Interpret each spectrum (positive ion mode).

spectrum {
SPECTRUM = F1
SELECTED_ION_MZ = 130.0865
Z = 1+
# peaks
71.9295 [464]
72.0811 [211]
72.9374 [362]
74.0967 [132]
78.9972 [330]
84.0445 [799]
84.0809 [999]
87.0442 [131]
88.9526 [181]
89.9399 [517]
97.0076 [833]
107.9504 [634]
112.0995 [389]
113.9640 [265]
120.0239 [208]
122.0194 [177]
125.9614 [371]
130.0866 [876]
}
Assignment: Likely formula C6H11NO2 ([M+H]+, ion C6H12NO2+). RT 37 s.

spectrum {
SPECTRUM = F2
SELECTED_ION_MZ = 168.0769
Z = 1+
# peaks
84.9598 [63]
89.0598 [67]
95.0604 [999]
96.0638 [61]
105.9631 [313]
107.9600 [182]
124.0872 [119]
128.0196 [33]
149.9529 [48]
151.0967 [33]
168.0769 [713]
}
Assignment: [M+H]+ of C7H9N3O2; best candidate, uncertain: Spinacine, O=C(O)C1Cc2[nH]cnc2CN1. This scan alone may not settle the call. (p = 0.53). RT 37 s.
Structure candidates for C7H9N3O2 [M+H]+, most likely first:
  Spinacine, O=C(O)C1Cc2[nH]cnc2CN1, p=53%
  O=C(O)C1NCCc2[nH]cnc21, p=6%
  other, p=41%
Peak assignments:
  95.0604 C5H7N2+ (loss of C2H3NO2)
  124.0872 C6H10N3+ (loss of CO2)
  168.0769 C7H10N3O2+ (precursor)

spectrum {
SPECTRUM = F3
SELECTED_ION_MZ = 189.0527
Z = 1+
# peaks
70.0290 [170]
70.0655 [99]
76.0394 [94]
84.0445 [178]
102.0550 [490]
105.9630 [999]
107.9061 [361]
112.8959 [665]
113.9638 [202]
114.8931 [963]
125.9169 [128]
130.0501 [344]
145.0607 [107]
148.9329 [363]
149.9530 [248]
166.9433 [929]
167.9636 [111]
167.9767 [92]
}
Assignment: Ion formula C6H14KO4+; adduct and structure open. This ion alone may not settle the call. Much of the strong signal is not assigned to this ion. RT 39 s.

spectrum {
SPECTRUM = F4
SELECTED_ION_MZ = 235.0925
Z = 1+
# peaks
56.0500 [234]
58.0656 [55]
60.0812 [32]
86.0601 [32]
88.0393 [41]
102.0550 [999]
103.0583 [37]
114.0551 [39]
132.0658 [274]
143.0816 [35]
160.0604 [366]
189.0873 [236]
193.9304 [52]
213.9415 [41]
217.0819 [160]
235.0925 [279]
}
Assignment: Likely Ethylenediaminetriacetic acid, O=C(O)CNCCN(CC(=O)O)CC(=O)O (C8H14N2O6, [M+H]+). (p = 0.70). RT 41 s.
Structure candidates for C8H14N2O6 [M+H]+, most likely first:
  Ethylenediaminetriacetic acid, O=C(O)CNCCN(CC(=O)O)CC(=O)O, p=70%
  other, p=30%
Peak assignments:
  56.0500 C3H6N+ (loss of C5H9NO6)
  58.0656 C3H8N+ (loss of C5H7NO6)
  88.0393 C3H6NO2+ (loss of C5H9NO4)
  102.0550 C4H8NO2+ (loss of C4H7NO4)
  132.0658 C5H10NO3+ (loss of C3H5NO3)
  160.0604 C6H10NO4+ (loss of C2H5NO2)
  189.0873 C7H13N2O4+ (loss of CH2O2)
  217.0819 C8H13N2O5+ (loss of H2O)
  235.0925 C8H15N2O6+ (precursor)

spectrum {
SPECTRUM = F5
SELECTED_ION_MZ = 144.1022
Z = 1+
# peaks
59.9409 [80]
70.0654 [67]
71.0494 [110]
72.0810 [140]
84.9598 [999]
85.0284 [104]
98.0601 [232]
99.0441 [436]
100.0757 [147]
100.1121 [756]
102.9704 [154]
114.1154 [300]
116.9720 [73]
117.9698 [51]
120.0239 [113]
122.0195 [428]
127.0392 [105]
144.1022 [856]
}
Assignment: Tentative composition C7H14NO2+. RT 42 s.

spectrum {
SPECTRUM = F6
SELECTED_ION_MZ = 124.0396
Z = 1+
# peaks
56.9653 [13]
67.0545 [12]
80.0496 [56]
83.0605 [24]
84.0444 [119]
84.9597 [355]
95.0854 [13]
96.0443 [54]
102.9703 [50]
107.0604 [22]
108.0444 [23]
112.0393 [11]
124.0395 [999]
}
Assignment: Ion formula C6H6NO2+; adduct and structure open. This scan alone may not settle the call. RT 43 s.

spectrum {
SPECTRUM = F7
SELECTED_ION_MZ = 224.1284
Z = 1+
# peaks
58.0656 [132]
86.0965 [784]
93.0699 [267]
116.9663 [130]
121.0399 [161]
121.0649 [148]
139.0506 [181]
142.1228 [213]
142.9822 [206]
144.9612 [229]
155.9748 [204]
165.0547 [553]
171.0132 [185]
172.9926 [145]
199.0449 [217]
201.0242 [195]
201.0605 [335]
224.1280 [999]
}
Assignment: Tentative composition C12H18NO3+. RT 43 s.

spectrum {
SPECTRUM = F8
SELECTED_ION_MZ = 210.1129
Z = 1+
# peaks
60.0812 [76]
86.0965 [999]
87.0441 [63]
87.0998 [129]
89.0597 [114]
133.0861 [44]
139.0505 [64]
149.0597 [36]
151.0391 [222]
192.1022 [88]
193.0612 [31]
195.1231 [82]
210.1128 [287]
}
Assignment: Tentative composition C11H16NO3+. (p = 0.74). RT 43 s.
Peak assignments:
  60.0812 C3H10N+ (loss of C8H6O3)
  86.0965 C5H12N+ (loss of C6H4O3)
  87.0441 C4H7O2+ (loss of C7H9NO)
  151.0391 C8H7O3+ (loss of C3H9N)
  192.1022 C11H14NO2+ (loss of H2O)
  210.1128 C11H16NO3+ (precursor)

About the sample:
Instrument: Q Exactive
Study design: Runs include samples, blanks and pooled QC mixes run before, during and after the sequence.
Project: Laboratory UC Berkeley Metabolomics
Accession: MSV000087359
